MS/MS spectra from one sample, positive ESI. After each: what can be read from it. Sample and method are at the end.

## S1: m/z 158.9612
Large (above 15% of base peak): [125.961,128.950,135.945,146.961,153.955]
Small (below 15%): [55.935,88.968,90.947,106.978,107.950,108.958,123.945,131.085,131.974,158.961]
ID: Reads as inorganic or metal-containing ion. (p = 0.80). RT = 1.2 min

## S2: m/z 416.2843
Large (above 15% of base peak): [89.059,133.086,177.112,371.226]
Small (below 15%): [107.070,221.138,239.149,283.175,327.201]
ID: Ion C18H42NO9+, likely [M+NH4]+ of C18H38O9; structure open. Likely class: Organooxygen compounds. (p = 0.84). RT = 3.1 min.
Peak formulas, by exact mass: 371.226 = C16H35O9+ (loss of C2H7N) | 327.201 = C14H31O8+ (loss of C4H11NO) | 283.175 = C12H27O7+ (loss of C6H15NO2) | 177.112 = C8H17O4+ | 133.086 = C6H13O3+ | 107.070 = C4H11O3+ | 89.059 = C4H9O2+
Ranked candidates for C18H38O9 [M+NH4]+: 0.41 3,6,9,12,15,18,21,24-octaoxahexacosan-1-ol, CCOCCOCCOCCOCCOCCOCCOCCOCCO | 0.59 something else

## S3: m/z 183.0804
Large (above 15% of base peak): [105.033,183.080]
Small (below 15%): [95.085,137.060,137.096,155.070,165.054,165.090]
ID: [M+H]+ of C13H10O, probably Benzophenone, O=C(c1ccccc1)c1ccccc1. Likely class: Benzene and substituted derivatives. (p = 0.84). RT = 0.5 min.
Peak formulas, by exact mass: 183.080 = C13H11O+ (precursor) | 105.033 = C7H5O+ benzoyl
Ranked candidates for C13H10O [M+H]+: 0.84 Benzophenone, O=C(c1ccccc1)c1ccccc1 | 0.16 something else

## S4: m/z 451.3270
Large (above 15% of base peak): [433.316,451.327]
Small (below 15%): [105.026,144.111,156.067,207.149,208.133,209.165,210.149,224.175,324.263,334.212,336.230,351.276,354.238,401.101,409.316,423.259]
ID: Ion C24H43N4O4+, likely [M+H]+ of C24H42N4O4; structure open. (p = 0.88). RT = 3.1 min.
Peak formulas, by exact mass: 451.327 = C24H43N4O4+ (precursor) | 433.316 = C24H41N4O3+ (loss of H2O) | 409.316 = C22H41N4O3+ (loss of C2H2O) | 334.212 = C18H28N3O3+ (loss of C6H15NO) | 324.263 = C18H34N3O2+ (loss of C6H9NO2) | 224.175 = C12H22N3O+ | 210.149 = C12H20NO2+ | 209.165 = C12H21N2O+ | 208.133 = C12H18NO2+ | 207.149 = C12H19N2O+
Ranked candidates for C24H42N4O4 [M+H]+: 0.17 O=C1CCCCC(=O)NCCCCCCNC(=O)CCCCC(=O)NCCCCC=CN1 (in silico) | 0.83 something else

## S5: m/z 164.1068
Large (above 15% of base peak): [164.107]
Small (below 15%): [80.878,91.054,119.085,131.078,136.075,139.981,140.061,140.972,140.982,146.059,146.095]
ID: Ion C10H14NO+, likely [M+H]+ of C10H13NO; structure open. RT = 1.1 min

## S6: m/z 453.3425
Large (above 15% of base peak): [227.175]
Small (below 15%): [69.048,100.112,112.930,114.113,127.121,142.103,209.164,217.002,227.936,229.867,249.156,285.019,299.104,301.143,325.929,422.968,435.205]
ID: Tentative composition C24H45N4O4+. This scan alone may not settle the call. (p = 0.69). RT = 2.5 min.
Peak formulas, by exact mass: 227.175 = C12H23N2O2+ | 209.164 = C12H21N2O+ | 100.112 = C6H14N+

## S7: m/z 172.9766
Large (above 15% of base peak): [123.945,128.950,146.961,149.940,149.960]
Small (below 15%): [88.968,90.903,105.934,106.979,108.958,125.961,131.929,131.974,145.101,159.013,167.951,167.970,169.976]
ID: Reads as inorganic or metal-containing ion. (p = 0.80). RT = 0.8 min

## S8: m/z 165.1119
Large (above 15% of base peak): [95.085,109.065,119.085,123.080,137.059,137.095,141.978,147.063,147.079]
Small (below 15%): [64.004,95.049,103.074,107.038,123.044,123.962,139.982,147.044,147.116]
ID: Composition C7H17O4+; not identified further. This scan alone may not settle the call. RT = 2.0 min

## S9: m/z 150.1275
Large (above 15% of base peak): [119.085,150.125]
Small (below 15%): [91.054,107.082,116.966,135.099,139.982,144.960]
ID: Precursor loses CH5N to 119.085, C3H9N to 91.054. Small ions: 119.085 C9H11+, 91.054 C7H7+. Commonly read as 91.054 (benzyl or tropylium), though other structures fit. RT = 3.1 min

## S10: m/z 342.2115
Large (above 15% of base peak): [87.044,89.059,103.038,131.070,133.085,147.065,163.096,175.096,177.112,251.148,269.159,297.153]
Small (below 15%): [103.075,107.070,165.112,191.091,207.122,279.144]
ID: Tentatively CCOC(=O)COCCOCCOCCOCCOCCO or a related isomer (C14H28O8, [M+NH4]+). (p = 0.51). RT = 2.7 min.
Peak formulas, by exact mass: 297.153 = C12H25O8+ (loss of C2H7N) | 269.159 = C11H25O7+ (loss of C3H7NO) | 251.148 = C11H23O6+ (loss of C3H9NO2) | 207.122 = C9H19O5+ (loss of C5H13NO3) | 177.112 = C8H17O4+ (loss of C6H15NO4) | 175.096 = C8H15O4+ (loss of C6H17NO4) | 165.112 = C7H17O4+ (loss of C7H15NO4) | 163.096 = C7H15O4+ (loss of C7H17NO4) | 147.065 = C6H11O4+ (loss of C8H21NO4) | 133.085 = C6H13O3+ | 131.070 = C6H11O3+ | 107.070 = C4H11O3+ | 103.075 = C5H11O2+ | 103.038 = C4H7O3+ | 89.059 = C4H9O2+ | 87.044 = C4H7O2+
Ranked candidates for C14H28O8 [M+NH4]+: 0.42 CCOC(=O)COCCOCCOCCOCCOCCO | 0.58 something else

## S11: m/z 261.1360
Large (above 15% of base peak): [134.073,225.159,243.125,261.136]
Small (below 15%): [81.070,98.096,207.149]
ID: Tentative composition C12H22ClN2O2+. (p = 0.68). RT = 3.2 min.
Peak formulas, by exact mass: 261.136 = C12H22ClN2O2+ (precursor) | 243.125 = C12H20ClN2O+ (loss of H2O) | 225.159 = C12H21N2O2+ (loss of HCl) | 207.149 = C12H19N2O+ (loss of H3ClO) | 134.073 = C6H13ClN+ (loss of C6H9NO2) | 98.096 = C6H12N+ (loss of C6H10ClNO2)

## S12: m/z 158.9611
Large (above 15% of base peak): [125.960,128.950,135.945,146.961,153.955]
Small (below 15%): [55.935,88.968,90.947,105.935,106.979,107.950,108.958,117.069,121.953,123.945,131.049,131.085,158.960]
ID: Reads as inorganic or metal-containing ion. (p = 0.80). RT = 0.9 min

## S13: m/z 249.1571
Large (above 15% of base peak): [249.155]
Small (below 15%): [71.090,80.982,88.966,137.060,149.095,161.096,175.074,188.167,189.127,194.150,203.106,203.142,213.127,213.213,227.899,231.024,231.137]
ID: Composition C12H22N2NaO2+; not identified further. Another ion of the same compound would help confirm this. RT = 0.6 min

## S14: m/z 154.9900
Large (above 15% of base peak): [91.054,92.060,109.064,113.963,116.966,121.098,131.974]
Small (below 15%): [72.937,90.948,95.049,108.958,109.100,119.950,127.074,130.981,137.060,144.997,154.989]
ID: Likely iron adduct ion: FeC4H7N2O+. (p = 0.95). RT = 0.7 min

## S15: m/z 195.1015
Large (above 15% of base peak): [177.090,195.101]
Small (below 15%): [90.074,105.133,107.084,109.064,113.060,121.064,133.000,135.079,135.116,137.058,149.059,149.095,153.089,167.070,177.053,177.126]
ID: Ion C11H15O3+, likely [M+H]+ of C11H14O3; structure open. (p = 0.79). RT = 0.5 min.
Peak formulas, by exact mass: 195.101 = C11H15O3+ (precursor) | 177.090 = C11H13O2+ (loss of H2O) | 167.070 = C9H11O3+ (loss of C2H4) | 149.095 = C10H13O+ (loss of CH2O2) | 149.059 = C9H9O2+ (loss of C2H6O) | 137.058 = C8H9O2+ (loss of C3H6O) | 135.079 = C9H11O+ (loss of C2H4O2) | 121.064 = C8H9O+ (loss of C3H6O2) | 109.064 = C7H9O+ (loss of C4H6O2) | 107.084 = C8H11+ (loss of C3H4O3)

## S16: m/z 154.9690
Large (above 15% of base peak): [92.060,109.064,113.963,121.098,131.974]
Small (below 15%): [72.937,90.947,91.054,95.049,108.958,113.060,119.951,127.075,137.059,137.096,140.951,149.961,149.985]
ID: Reads as inorganic or metal-containing ion. (p = 0.80). RT = 1.3 min

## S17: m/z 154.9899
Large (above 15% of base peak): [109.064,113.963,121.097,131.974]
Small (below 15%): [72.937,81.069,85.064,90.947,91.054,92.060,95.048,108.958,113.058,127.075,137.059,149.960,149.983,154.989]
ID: Likely iron adduct ion: FeC4H7N2O+. (p = 0.95). RT = 2.0 min

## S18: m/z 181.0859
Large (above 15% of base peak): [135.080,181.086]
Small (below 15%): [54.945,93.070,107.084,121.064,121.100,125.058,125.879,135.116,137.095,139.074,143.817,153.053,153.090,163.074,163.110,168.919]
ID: Ion C10H13O3+, likely [M+H]+ of C10H12O3; structure open. This scan alone may not settle the call. (p = 0.78). RT = 0.5 min.
Peak formulas, by exact mass: 181.086 = C10H13O3+ (precursor) | 163.074 = C10H11O2+ (loss of H2O) | 153.090 = C9H13O2+ (loss of CO) | 153.053 = C8H9O3+ (loss of C2H4) | 139.074 = C8H11O2+ (loss of C2H2O) | 137.095 = C9H13O+ (loss of CO2) | 135.080 = C9H11O+ (loss of CH2O2) | 121.064 = C8H9O+ (loss of C2H4O2) | 107.084 = C8H11+ (loss of C2H2O3) | 93.070 = C7H9+ (loss of C3H4O3)
Ranked candidates for C10H12O3 [M+H]+: 0.15 Anisyl acetate, COc1ccc(COC(C)=O)cc1 | 0.85 something else

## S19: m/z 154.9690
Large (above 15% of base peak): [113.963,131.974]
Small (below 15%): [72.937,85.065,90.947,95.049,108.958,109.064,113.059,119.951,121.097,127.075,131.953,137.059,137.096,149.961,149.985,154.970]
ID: Reads as inorganic or metal-containing ion. (p = 0.80). RT = 1.7 min

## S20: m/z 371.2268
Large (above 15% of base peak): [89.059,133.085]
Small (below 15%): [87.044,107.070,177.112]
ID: Tentatively Octaethylene glycol, OCCOCCOCCOCCOCCOCCOCCOCCO (C16H34O9, [M+H]+). (p = 0.57). RT = 3.2 min.
Peak formulas, by exact mass: 177.112 = C8H17O4+ (loss of C8H18O5) | 133.085 = C6H13O3+ | 107.070 = C4H11O3+ | 89.059 = C4H9O2+ | 87.044 = C4H7O2+
Ranked candidates for C16H34O9 [M+H]+: 0.57 Octaethylene glycol, OCCOCCOCCOCCOCCOCCOCCOCCO | 0.43 something else

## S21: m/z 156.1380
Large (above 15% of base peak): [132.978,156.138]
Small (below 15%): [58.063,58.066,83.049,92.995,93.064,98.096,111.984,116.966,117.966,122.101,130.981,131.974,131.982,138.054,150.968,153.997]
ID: Tentative composition C9H18NO+. RT = 0.9 min

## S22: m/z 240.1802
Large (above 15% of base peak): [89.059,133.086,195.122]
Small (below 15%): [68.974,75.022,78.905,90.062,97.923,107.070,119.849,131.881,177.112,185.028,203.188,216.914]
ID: [M+NH4]+ of C10H22O5, probably 3,6,9,12-Tetraoxatetradecan-1-ol, CCOCCOCCOCCOCCO. (p = 0.71). RT = 1.6 min.
Peak formulas, by exact mass: 195.122 = C8H19O5+ (loss of C2H7N) | 177.112 = C8H17O4+ (loss of C2H9NO) | 107.070 = C4H11O3+ (*OCCOCCO) | 89.059 = C4H9O2+ (loss of C6H17NO3)
Ranked candidates for C10H22O5 [M+NH4]+: 0.71 3,6,9,12-Tetraoxatetradecan-1-ol, CCOCCOCCOCCOCCO | 0.29 something else

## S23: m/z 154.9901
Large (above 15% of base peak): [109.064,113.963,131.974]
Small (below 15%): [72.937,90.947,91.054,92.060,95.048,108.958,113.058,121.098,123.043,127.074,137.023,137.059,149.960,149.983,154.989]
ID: Likely iron adduct ion: FeC4H7N2O+. (p = 0.95). RT = 1.6 min

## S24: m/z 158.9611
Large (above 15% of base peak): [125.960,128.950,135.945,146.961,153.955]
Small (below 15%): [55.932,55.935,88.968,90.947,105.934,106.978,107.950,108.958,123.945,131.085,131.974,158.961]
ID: Reads as inorganic or metal-containing ion. (p = 0.80). RT = 1.7 min

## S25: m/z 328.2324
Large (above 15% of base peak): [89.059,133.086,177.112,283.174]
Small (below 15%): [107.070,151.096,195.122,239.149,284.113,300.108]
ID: Tentatively CCOCCOCCOCCOCCOCCOCCO (C14H30O7, [M+NH4]+). Likely class: Organooxygen compounds. (p = 0.62). RT = 2.6 min.
Peak formulas, by exact mass: 283.174 = C12H27O7+ (loss of C2H7N) | 239.149 = C10H23O6+ (loss of C4H11NO) | 195.122 = C8H19O5+ (loss of C6H15NO2) | 177.112 = C8H17O4+ (loss of C6H17NO3) | 151.096 = C6H15O4+ (loss of C8H19NO3) | 133.086 = C6H13O3+ (loss of C8H21NO4) | 107.070 = C4H11O3+ | 89.059 = C4H9O2+
Ranked candidates for C14H30O7 [M+NH4]+: 0.62 CCOCCOCCOCCOCCOCCOCCO | 0.38 something else

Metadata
Source given for the study: environmental samples
Acquired on: LTQ Orbitrap Elite
Run details: material: sea spray aerosol on filter
Title: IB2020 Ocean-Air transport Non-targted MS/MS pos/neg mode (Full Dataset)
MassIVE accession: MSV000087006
